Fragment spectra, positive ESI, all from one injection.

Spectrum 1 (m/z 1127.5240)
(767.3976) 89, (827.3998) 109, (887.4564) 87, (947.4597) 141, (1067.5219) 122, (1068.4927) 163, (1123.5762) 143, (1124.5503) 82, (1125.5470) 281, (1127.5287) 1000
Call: Precursor loses C6H12O6 to 947.4597. Best ion formula, uncertain: C53H84NaO24+. This scan alone may not settle the call. RT 6.5 min.

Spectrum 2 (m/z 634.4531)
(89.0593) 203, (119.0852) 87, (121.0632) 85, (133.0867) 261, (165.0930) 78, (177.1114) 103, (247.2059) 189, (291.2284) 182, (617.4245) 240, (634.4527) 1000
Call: Precursor loses NH3 to 617.4245. Composition C33H64NO10+; not identified further. This scan alone may not settle the call. RT 6.4 min.

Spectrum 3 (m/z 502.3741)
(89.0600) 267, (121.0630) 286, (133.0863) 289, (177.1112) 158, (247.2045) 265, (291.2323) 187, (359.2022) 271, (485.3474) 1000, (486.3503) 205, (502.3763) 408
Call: Precursor loses NH3 to 485.3474. Fragment formulas: 485.3474 C27H49O7+, 247.2045 C17H27O+. Ion C27H52NO7+, likely [M+NH4]+ of C27H48O7; structure open. (p = 0.83). RT 6.4 min.
Ranked candidates for C27H48O7 [M+NH4]+: CCCCCCC(C)(C)c1ccc(OCCOCCOCCOCCOCCOCCO)cc1 (0.50); not listed (0.50)

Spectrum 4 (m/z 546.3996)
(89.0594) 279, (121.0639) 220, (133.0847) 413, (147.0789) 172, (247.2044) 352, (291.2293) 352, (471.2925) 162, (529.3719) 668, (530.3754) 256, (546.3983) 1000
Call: Precursor loses NH3 to 529.3719. Peaks explained: 529.3719 C29H53O8+, 247.2044 C17H27O+, 121.0639 C8H9O+. Tentatively CCCCCCCCCc1ccc(OCCOCCOCCOCCOCCOCCOCCO)cc1 or a related isomer (C29H52O8, [M+NH4]+). (p = 0.52). RT 6.4 min.
Ranked candidates for C29H52O8 [M+NH4]+: CCCCCCC(C)(C)c1ccc(OCCOCCOCCOCCOCCOCCOCCO)cc1 (0.21); CCCCCCCCCc1ccc(OCCOCCOCCOCCOCCOCCOCCO)cc1 (0.12); not listed (0.67)

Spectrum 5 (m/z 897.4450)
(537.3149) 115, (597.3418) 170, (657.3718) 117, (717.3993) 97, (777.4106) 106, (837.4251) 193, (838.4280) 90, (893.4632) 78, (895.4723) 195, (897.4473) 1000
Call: Precursor loses C2H4O2 to 837.4251. Best ion formula, uncertain: C43H70NaO18+. This scan alone may not settle the call. (p = 0.79). RT 6.5 min.

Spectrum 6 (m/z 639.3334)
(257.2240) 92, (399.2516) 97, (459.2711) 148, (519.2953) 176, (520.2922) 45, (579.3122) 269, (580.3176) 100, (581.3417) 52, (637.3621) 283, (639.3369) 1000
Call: Precursor loses C2H4O2 to 579.3122, C6H12O6 to 459.2711. Best ion formula, uncertain: C31H52NaO12+. This scan alone may not settle the call. (p = 0.78). RT 6.5 min.

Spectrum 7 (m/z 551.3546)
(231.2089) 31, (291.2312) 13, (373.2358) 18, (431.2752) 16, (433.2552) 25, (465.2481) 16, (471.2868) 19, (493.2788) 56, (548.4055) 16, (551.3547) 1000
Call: Best ion formula, uncertain: C31H51O8+. This scan alone may not settle the call. (p = 0.67). RT 6.4 min.

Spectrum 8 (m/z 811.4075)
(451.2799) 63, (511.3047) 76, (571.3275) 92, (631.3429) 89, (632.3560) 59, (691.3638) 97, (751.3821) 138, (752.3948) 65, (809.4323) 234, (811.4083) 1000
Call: Precursor loses C2H4O2 to 751.3821, C6H12O6 to 631.3429. Peaks explained: 751.3821 C37H60NaO14+, 631.3429 C33H52NaO10+. Best ion formula, uncertain: C39H64NaO16+. (p = 0.59). RT 6.5 min.

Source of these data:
Organism or sample type: Homo sapiens
Acquired on: maXis impact HD
Extract: 90% ethanol-water
Material: stool (fecal swab)
Method: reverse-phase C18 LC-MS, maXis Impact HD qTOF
Project: American Gut Phase 1 - Metabolomics
